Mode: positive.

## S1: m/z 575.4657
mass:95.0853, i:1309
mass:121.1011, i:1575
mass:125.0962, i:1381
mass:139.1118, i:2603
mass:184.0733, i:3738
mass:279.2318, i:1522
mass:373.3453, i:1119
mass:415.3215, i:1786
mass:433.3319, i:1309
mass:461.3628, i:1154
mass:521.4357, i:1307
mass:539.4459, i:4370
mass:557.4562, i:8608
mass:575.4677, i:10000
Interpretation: Losses from the precursor: H2O to 557.4562, 2 H2O to 539.4459, 3 H2O to 521.4357. Low-mass fragments fit 139.1118 C9H15O+, 125.0962 C8H13O+, 121.1011 C9H13+, 95.0853 C7H11+. RT = 7.2 min

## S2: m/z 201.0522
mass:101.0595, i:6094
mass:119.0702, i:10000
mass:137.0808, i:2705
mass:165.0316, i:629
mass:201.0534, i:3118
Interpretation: Low-mass fragments fit 137.0808 C5H13O4+, 119.0702 C5H11O3+, 101.0595 C5H9O2+. Tentative formulas, best first: C5H14O6P+ (81% of fragment height). RT = 2.3 min

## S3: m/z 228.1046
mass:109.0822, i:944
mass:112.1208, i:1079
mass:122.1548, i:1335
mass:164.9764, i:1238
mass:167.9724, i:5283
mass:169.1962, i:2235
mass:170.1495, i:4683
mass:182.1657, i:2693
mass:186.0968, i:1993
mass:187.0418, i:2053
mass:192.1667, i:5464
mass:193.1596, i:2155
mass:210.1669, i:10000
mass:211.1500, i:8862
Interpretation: Unassigned. RT = 33.7 min

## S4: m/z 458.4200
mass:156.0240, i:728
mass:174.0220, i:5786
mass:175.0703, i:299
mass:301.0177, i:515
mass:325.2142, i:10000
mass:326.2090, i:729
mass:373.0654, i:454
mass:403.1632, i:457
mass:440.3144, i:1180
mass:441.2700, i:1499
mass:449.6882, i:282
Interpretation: Ion formula C27H56NO4+; adduct and structure open. A better scan would help confirm this. Much of the strong signal is not assigned to this ion. RT = 15.2 min

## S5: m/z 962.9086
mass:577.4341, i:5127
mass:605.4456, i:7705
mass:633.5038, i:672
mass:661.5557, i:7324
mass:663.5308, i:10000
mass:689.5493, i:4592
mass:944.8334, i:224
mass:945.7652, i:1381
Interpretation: Tentative composition C61H120NO6+. Much of the strong signal is not assigned to this ion. RT = 30.7 min

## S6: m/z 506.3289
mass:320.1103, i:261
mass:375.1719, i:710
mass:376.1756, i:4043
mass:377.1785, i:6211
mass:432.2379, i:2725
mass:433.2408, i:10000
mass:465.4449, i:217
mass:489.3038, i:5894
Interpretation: Losses from the precursor: NH3 to 489.3038. Tentative formulas, best first: C29H48NO4S+ (53% of fragment height); C32H45ClN3+ (53% of fragment height); C23H49NNaO9+ (53% of fragment height). Assuming C29H48NO4S+: assigned ions: 489.3038 C29H45O4S+, 433.2408 C25H37O4S+, 377.1785 C21H29O4S+. RT = 5.6 min

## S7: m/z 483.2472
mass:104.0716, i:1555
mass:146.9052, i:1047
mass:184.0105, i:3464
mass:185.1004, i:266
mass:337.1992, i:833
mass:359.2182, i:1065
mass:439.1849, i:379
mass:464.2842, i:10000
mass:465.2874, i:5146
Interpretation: Tentative composition C23H41NaO7P+. This ion alone may not settle the call. Much of the strong signal is not assigned to this ion. RT = 6.9 min

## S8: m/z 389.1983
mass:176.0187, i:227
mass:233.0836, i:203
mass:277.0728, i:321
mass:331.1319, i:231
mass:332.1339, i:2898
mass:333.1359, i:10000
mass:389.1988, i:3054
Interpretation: Losses from the precursor: C4H8 to 333.1359. Tentative formulas, best first: C22H30ClN2O2+ (52% of fragment height). RT = 4.7 min

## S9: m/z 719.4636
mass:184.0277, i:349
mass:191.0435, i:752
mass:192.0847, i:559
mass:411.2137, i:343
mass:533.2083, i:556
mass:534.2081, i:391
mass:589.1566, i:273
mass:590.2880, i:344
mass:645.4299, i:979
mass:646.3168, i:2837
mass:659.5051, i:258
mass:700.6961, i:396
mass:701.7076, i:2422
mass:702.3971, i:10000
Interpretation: Tentative composition C42H61N4O6+. The selected precursor is its M+2 isotope peak. RT = 10.6 min

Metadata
Source: Homo sapiens
Instrument: LTQ Velos ETD
Clinical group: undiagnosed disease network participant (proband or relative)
Method: LC-MS/MS lipidomics positive mode
Material: blood plasma
Title: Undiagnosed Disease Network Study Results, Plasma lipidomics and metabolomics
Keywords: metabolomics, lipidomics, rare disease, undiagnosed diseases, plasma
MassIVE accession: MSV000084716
